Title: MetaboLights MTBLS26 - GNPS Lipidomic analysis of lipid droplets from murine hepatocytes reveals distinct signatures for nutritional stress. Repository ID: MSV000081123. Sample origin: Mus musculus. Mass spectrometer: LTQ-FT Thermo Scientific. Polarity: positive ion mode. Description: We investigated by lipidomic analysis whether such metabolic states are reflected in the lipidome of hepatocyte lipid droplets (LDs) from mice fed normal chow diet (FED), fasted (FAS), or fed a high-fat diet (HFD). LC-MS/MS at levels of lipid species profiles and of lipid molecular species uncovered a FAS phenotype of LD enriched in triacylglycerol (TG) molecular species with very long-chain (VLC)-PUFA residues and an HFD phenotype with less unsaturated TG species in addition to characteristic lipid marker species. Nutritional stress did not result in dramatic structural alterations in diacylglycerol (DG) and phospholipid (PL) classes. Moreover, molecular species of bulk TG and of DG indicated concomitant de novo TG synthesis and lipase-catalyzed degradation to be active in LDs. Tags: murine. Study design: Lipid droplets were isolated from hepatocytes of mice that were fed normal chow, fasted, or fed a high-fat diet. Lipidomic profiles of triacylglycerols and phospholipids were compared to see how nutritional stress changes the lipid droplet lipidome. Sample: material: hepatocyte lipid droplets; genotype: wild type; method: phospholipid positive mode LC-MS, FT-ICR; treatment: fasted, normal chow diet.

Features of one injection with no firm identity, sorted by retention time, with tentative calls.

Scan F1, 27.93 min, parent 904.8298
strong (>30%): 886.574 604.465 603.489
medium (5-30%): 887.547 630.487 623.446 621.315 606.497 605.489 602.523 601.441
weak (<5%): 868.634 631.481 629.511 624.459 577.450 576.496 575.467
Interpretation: Ion formula probably C57H110NO6+. This scan alone may not settle the call. Some main peaks are unassigned, so the spectrum may be mixed.

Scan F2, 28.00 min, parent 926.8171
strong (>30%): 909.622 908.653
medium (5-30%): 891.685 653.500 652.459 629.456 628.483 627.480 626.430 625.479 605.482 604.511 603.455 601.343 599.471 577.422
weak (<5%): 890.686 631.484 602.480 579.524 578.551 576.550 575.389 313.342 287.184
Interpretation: Ion formula probably C59H108NO6+. Some main peaks are unassigned, so the spectrum may be mixed.

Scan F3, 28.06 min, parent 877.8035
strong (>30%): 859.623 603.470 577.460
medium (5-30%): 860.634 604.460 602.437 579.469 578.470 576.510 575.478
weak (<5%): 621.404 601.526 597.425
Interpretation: Ion formula probably C55H106NO6+. What was isolated is the M+1 isotope of that ion.

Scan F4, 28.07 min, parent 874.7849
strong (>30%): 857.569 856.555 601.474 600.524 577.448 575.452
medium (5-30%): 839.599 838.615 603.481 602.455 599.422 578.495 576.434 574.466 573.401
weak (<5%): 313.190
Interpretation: Ion formula probably C55H104NO6+. This scan alone may not settle the call. Some main peaks are unassigned, so the spectrum may be mixed.

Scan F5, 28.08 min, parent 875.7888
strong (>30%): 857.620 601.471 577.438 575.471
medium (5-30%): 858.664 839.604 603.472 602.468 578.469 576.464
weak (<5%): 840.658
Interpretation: Ion formula probably C55H104NO6+. What was isolated is the M+1 isotope of that ion.

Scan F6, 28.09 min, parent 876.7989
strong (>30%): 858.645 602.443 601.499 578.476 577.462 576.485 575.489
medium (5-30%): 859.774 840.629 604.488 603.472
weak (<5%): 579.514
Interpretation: Ion formula probably C55H106NO6+. This scan alone may not settle the call. Some main peaks are unassigned, so the spectrum may be mixed.

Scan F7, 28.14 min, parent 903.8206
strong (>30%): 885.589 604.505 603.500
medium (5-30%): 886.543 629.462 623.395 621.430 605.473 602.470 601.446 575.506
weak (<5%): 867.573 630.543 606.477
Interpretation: Ion formula probably C57H108NO6+.

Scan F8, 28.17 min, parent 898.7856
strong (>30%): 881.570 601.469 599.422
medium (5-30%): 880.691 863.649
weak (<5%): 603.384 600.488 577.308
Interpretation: Ion formula probably C57H104NO6+. Some main peaks are unassigned, so the spectrum may be mixed.

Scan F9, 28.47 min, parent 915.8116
strong (>30%): 898.649 869.547 618.596 616.478 615.553 [C37H75O6+] 602.474 [C37H64NO5+] 575.581 [C39H75O2+]
medium (5-30%): 897.588 659.283 617.554 [C40H73O4+] 601.603 [C40H77N2O+] 600.349 577.525 574.594 [C39H76NO+] 551.563
weak (<5%): 880.774 635.773 630.715 599.792 578.359 261.185
Interpretation: Ion formula probably C57H107N2O6+. This ion alone may not settle the call. (p = 0.62)

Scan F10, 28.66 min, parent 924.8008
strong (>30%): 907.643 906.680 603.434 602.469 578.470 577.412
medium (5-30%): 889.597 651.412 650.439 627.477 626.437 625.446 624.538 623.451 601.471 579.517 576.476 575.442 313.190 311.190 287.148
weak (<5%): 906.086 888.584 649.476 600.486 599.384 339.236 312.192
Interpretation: Ion formula probably C59H106NO6+. Some main peaks are unassigned, so the spectrum may be mixed.

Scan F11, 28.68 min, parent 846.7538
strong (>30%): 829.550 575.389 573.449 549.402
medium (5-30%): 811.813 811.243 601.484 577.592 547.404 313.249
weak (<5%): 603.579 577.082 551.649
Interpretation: Ion formula probably C53H100NO6+. This scan alone may not settle the call. Some main peaks are unassigned, so the spectrum may be mixed.

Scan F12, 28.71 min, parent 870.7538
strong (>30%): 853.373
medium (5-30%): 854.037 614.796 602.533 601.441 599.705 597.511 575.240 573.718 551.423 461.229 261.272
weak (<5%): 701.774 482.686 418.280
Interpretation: Ion formula probably C53H101NNaO6+. This ion alone may not settle the call. Some main peaks are unassigned, so the spectrum may be mixed.

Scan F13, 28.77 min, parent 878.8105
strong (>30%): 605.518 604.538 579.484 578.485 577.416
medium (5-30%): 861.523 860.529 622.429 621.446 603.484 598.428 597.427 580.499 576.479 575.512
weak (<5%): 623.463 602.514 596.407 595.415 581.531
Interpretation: Ion formula probably C55H108NO6+. This scan alone may not settle the call. Some main peaks are unassigned, so the spectrum may be mixed.

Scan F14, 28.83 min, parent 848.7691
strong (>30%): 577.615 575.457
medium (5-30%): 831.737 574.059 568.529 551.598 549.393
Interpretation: Ion formula probably C53H102NO6+. This scan alone may not settle the call. Some main peaks are unassigned, so the spectrum may be mixed.

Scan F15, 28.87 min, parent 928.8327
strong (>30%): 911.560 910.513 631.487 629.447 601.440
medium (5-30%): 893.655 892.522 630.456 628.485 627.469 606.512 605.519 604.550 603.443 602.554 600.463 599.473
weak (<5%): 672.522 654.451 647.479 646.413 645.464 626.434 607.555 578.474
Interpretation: Ion formula probably C59H110NO6+. Some main peaks are unassigned, so the spectrum may be mixed.

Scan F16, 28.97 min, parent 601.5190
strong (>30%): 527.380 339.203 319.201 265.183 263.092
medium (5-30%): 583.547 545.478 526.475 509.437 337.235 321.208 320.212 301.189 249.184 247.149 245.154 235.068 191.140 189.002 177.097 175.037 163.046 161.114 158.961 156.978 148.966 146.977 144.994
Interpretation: Ion formula probably C39H69O4+. Some main peaks are unassigned, so the spectrum may be mixed.

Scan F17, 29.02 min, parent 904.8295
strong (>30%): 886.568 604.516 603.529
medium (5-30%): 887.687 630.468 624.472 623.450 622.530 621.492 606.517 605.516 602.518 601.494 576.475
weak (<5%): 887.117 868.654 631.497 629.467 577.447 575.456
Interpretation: Ion formula probably C57H110NO6+. This scan alone may not settle the call. Some main peaks are unassigned, so the spectrum may be mixed.

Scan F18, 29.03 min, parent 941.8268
strong (>30%): 895.764 601.551 577.472 575.554
medium (5-30%): 924.678 913.364 880.232 693.771 685.682 641.587 603.639 [C42H83O+] 319.186 [C14H27N2O6+]
weak (<5%): 569.364 367.273 [C24H35N2O+] 264.273
Interpretation: Ion formula probably C59H109N2O6+. This ion alone may not settle the call. (p = 0.62)

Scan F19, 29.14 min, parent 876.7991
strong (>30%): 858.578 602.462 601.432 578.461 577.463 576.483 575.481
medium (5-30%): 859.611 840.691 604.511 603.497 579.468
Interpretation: Ion formula probably C55H106NO6+. This scan alone may not settle the call. Some main peaks are unassigned, so the spectrum may be mixed.
